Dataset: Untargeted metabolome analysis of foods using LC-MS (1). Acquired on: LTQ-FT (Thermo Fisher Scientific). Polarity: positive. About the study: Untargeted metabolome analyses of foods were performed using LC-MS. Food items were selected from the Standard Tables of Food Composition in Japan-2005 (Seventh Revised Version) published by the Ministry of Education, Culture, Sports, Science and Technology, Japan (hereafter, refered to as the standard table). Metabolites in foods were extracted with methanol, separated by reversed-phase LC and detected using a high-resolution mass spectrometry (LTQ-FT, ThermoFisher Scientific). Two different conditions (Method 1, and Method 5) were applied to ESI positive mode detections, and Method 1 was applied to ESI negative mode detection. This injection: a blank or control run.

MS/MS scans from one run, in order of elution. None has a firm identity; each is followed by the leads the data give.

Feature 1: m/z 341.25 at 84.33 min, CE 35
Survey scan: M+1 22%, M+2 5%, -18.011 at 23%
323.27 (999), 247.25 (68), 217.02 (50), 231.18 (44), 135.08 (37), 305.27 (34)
Best ion formula, uncertain: C23H33O2+. The call may need more than this one scan.

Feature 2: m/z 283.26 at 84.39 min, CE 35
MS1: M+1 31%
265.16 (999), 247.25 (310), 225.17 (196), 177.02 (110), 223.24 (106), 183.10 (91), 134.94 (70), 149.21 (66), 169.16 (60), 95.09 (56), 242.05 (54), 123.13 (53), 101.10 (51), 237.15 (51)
Best ion formula, uncertain: C18H35O2+. The call may need more than this one scan.

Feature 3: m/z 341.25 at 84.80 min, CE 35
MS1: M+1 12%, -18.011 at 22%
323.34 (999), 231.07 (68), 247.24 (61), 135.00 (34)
Best ion formula, uncertain: C23H33O2+. The call may need more than this one scan.
